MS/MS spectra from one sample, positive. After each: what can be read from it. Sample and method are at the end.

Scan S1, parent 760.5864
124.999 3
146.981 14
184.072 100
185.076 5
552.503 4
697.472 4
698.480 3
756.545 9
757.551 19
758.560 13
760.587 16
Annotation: [M+H]+ of PC 34:1, C42H82NO8P. This scan alone may not settle the call. Estimated probability 0.93. It comes off at 11.8 min.
Peak formulas, by exact mass: 184.072 = C5H15NO4P+; 760.587 = precursor

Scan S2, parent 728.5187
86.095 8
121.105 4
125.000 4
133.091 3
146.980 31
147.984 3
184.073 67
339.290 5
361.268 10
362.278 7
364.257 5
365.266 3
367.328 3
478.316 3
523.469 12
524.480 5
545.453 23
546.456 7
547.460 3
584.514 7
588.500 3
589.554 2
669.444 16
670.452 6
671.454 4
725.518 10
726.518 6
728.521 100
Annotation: Tentative composition C38H76NNaO8P+. Class: Glycerophospholipids. Estimated probability 0.71. It comes off at 11.6 min.
Peak formulas, by exact mass: 86.095 = C5H12N+; 146.980 = C2H5NaO4P+; 339.290 = C21H39O3+; 361.268 = C21H38NaO3+; 588.500 = C37H66NO4+; 669.444 = C35H67NaO8P+ (loss of C3H9N)

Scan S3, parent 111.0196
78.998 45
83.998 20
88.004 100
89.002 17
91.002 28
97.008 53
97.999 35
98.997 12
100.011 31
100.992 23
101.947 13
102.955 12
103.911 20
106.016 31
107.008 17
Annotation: Composition C2H8O3P+; not identified further. This scan alone may not settle the call. Some main peaks are unassigned, so the spectrum may be mixed. It comes off at 11.9 min.

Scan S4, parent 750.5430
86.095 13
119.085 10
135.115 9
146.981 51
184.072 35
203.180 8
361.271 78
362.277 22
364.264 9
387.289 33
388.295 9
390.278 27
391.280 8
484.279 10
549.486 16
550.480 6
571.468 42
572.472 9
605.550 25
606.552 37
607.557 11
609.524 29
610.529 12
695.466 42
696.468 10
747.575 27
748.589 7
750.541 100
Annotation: Tentative composition C43H77NO7P+. Estimated probability 0.78. It comes off at 11.9 min.
Peak formulas, by exact mass: 119.085 = C9H11+; 184.072 = C5H15NO4P+; 361.271 = C23H37O3+; 364.264 = C25H34NO+; 387.289 = C25H39O3+; 484.279 = C25H43NO6P+; 549.486 = C35H65O4+; 550.480 = C34H64NO4+; 571.468 = C37H63O4+; 605.550 = C39H73O4+; 609.524 = C41H69O3+; 750.541 = precursor

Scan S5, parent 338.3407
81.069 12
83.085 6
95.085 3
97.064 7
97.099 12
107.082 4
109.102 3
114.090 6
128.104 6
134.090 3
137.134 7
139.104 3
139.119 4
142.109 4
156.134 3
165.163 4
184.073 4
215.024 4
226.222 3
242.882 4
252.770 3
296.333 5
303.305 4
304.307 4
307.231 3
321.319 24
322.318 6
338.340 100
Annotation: Composition C22H44NO+; not identified further. It comes off at 11.9 min.

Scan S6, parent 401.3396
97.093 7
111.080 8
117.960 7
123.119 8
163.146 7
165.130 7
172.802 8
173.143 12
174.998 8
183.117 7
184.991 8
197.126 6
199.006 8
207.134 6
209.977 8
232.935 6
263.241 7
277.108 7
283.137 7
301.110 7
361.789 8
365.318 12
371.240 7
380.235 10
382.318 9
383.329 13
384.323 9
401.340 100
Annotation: Tentative composition C27H45O2+. It comes off at 11.5 min.

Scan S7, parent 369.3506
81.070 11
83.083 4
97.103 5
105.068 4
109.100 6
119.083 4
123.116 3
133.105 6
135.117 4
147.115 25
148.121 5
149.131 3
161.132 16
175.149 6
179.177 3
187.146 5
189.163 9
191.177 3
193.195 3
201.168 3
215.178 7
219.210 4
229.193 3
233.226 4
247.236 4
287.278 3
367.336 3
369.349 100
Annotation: Composition C27H45+; not identified further. It comes off at 11.4 min.

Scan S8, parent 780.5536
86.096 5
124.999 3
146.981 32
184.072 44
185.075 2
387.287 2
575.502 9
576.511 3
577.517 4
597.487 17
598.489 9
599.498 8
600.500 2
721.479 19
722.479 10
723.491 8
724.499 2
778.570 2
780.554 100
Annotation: Tentative composition C42H80NNaO8P+. Estimated probability 0.62. It comes off at 12.1 min.
Peak formulas, by exact mass: 86.096 = C5H12N+; 146.981 = C2H5NaO4P+; 721.479 = C39H71NaO8P+ (loss of C3H9N); 722.479 = C39H72NaO8P+•; 723.491 = C39H73NaO8P+ (loss of C3H7N); 780.554 = precursor

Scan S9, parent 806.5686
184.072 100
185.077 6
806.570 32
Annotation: Likely the lipid PC 38:6 (C46H80NO8P, [M+H]+). Estimated probability 0.89. It comes off at 11.5 min.
Peak formulas, by exact mass: 184.072 = C5H15NO4P+; 806.570 = precursor

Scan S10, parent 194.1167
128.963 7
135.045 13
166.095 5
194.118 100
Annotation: Tentative composition C11H16NO2+. Estimated probability 0.87. It comes off at 11.3 min.
Peak formulas, by exact mass: 135.045 = C8H7O2+ (loss of C3H9N); 194.118 = precursor

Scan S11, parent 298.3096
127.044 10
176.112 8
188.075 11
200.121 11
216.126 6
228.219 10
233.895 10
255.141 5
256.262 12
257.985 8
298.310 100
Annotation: Likely formula C19H39NO ([M+H]+, ion C19H40NO+). It comes off at 11.7 min.

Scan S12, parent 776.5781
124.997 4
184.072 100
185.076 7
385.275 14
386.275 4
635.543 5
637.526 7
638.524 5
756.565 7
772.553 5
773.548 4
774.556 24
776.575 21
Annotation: Likely formula C42H82NO9P ([M+H]+, ion C42H83NO9P+). Estimated probability 0.95. It comes off at 11.6 min.
Peak formulas, by exact mass: 184.072 = C5H15NO4P+; 638.524 = C38H73NO4P+; 776.575 = precursor

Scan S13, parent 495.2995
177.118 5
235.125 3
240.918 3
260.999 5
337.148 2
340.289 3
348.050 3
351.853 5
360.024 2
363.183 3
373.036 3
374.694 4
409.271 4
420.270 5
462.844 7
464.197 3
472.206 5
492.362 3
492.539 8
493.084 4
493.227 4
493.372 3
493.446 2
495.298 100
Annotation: Composition C29H45NaO3P+; not identified further. Another ion of the same compound would help confirm this. It comes off at 12.0 min.

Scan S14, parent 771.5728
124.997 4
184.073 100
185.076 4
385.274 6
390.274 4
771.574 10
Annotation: Tentative composition C43H81NO8P+. It comes off at 11.5 min.

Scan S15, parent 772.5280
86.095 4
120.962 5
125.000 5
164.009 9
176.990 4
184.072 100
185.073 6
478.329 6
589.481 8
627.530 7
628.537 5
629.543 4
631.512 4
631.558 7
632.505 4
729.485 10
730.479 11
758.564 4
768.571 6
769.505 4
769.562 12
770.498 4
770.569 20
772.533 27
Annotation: Tentative composition C45H75NO7P+. It comes off at 12.0 min.
Peak formulas, by exact mass: 125.000 = C2H6O4P+; 184.072 = C5H15NO4P+; 627.530 = C41H71O4+; 729.485 = C43H70O7P+ (loss of C2H5N); 730.479 = C42H69NO7P+ (loss of C3H6); 772.533 = precursor

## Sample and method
Species: Mus musculus
Instrument: maXis
Health: autism spectrum disorder model
Data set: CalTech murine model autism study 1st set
